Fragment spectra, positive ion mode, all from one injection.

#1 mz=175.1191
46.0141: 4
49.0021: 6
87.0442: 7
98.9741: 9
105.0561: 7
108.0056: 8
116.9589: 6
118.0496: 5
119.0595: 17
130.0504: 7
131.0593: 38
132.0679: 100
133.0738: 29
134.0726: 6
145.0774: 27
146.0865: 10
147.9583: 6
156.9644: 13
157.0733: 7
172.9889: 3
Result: Low-mass fragments fit 118.0496 C4H8NO3+. RT = 0.3 min

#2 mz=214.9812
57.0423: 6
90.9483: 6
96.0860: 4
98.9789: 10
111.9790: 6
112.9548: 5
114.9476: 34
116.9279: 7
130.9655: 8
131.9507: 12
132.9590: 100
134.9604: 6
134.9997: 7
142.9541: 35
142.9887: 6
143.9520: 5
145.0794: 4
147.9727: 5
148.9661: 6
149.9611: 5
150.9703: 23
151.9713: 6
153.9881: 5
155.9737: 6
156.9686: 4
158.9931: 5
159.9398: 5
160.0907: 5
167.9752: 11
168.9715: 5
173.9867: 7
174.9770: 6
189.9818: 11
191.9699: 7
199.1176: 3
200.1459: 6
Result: Reads as inorganic or metal-containing ion. RT = 0.1 min

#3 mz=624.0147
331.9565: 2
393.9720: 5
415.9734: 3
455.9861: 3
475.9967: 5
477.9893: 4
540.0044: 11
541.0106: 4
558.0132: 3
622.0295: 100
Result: Reads as inorganic or metal-containing ion. A better scan would help confirm this. RT = 0.9 min

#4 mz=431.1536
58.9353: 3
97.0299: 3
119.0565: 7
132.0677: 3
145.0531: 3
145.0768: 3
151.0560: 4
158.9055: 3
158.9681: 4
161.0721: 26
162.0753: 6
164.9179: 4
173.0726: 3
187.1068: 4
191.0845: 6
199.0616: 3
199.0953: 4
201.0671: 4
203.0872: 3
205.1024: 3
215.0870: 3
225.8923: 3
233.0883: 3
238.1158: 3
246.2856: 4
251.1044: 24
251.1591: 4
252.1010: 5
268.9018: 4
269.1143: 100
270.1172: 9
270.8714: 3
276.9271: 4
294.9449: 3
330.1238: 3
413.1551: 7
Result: Candidate ion formulas, none certain: C23H24N2NaO5+ (score 0.13, explains 79%); C20H23N4O7+ (score 0.12, explains 75%). RT = 0.4 min

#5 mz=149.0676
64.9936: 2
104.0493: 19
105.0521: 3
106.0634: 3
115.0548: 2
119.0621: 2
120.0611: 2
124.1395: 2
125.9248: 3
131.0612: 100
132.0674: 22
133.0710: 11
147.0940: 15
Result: Ion C8H9N2O+, likely [M+H]+ of C8H8N2O; structure open. RT = 0.5 min.
Fragment ions: 104.0493 C7H6N+ (CH3NO lost)
Structure candidates for C8H8N2O [M+H]+, most likely first: 1H-benzimidazol-2-ylmethanol, OCc1nc2ccccc2[nH]1 (0.24); other (0.76)

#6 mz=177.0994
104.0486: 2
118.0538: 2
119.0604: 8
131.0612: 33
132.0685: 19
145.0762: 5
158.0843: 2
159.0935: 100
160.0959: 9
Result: Ion C10H13N2O+, likely [M+H]+ of C10H12N2O; structure open. RT = 0.7 min.
Fragment ions: 119.0604 C7H7N2+ (C3H6O lost); 145.0762 C9H9N2+ (CH4O lost); 159.0935 C10H11N2+ (H2O lost)
Structure candidates for C10H12N2O [M+H]+, most likely first: 3-(1H-benzimidazol-2-yl)propan-1-ol, OCCCc1nc2ccccc2[nH]1 (0.45); other (0.55)

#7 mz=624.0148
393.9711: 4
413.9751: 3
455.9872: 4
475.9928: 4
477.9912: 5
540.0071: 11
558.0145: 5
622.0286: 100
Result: Reads as inorganic or metal-containing ion. A better scan would help confirm this. RT = 1.3 min

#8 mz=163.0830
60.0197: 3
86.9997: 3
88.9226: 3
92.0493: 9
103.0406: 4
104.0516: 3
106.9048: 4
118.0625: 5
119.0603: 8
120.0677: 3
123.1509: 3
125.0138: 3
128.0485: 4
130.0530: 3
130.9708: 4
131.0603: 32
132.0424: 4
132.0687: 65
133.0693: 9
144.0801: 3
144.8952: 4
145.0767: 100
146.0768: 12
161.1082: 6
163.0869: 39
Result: Ion C9H11N2O+, likely [M+H]+ of C9H10N2O; structure open. RT = 0.5 min.
Fragment ions: 92.0493 C6H6N+ (C3H5NO lost); 119.0603 C7H7N2+ (C2H4O lost); 128.0485 C9H6N+ (H2O + NH3 lost); 145.0767 C9H9N2+ (H2O lost); 163.0869 precursor

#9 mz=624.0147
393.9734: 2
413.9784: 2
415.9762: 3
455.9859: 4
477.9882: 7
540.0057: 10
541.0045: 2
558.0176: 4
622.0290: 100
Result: Reads as inorganic or metal-containing ion. A better scan would help confirm this. RT = 1.2 min

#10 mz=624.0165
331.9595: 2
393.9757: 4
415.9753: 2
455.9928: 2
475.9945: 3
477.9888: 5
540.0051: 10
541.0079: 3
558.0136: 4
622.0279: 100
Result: Reads as inorganic or metal-containing ion. A better scan would help confirm this. RT = 0.9 min

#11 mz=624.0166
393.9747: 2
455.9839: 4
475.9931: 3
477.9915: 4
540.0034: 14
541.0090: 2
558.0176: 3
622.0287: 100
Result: Reads as inorganic or metal-containing ion. A better scan would help confirm this. RT = 1.2 min

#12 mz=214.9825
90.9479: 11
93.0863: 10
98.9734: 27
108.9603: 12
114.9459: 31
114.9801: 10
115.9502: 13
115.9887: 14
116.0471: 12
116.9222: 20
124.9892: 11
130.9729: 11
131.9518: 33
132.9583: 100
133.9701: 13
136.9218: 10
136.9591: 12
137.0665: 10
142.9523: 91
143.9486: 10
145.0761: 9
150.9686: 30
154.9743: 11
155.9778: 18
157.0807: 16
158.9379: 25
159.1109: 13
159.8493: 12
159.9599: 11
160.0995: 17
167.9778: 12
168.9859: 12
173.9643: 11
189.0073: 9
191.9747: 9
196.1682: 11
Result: Reads as inorganic or metal-containing ion. A better scan would help confirm this. RT = 1.2 min

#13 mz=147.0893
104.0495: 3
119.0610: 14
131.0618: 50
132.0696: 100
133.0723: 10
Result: [M+H]+ of C9H10N2; best candidate, uncertain: 2-Ethylbenzimidazole, CCc1nc2ccccc2[nH]1. RT = 0.7 min.
Fragment ions: 119.0610 C7H7N2+ (C2H4 lost)
Structure candidates for C9H10N2 [M+H]+, most likely first: 2-Ethylbenzimidazole, CCc1nc2ccccc2[nH]1 (0.64); other (0.36)

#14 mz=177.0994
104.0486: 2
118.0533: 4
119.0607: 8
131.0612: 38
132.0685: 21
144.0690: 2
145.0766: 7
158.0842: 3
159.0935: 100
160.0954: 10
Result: Ion C10H13N2O+, likely [M+H]+ of C10H12N2O; structure open. RT = 0.7 min.
Fragment ions: 119.0607 C7H7N2+ (C3H6O lost); 145.0766 C9H9N2+ (CH4O lost); 159.0935 C10H11N2+ (H2O lost)
Structure candidates for C10H12N2O [M+H]+, most likely first: 3-(1H-benzimidazol-2-yl)propan-1-ol, OCCCc1nc2ccccc2[nH]1 (0.45); other (0.55)

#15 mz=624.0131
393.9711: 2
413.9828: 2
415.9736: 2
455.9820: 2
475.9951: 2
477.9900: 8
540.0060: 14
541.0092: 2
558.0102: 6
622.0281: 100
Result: Reads as inorganic or metal-containing ion. A better scan would help confirm this. RT = 1.1 min

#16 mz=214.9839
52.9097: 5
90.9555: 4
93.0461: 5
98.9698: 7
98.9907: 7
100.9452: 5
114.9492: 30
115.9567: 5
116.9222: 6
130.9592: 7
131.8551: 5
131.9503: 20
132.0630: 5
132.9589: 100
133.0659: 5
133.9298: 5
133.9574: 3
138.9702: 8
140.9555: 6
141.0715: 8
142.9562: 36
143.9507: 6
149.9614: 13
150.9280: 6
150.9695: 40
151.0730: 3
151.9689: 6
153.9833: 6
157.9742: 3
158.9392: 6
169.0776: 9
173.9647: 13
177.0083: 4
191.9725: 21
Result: Reads as inorganic or metal-containing ion. A better scan would help confirm this. RT = 0.1 min

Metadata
Mass spectrometer: impact
Study design: Marine sea surface water and sea spray aerosol samples were collected over a period of weeks in a mesocosm-type study (CAICE). Surface water was extracted on C18 or carbon (CARB) solid-phase filters and compared with aerosol samples by LC-MS.
Sample: extract: aerosol headspace collection; method: injection 5 uL; material: sea spray aerosol
Title: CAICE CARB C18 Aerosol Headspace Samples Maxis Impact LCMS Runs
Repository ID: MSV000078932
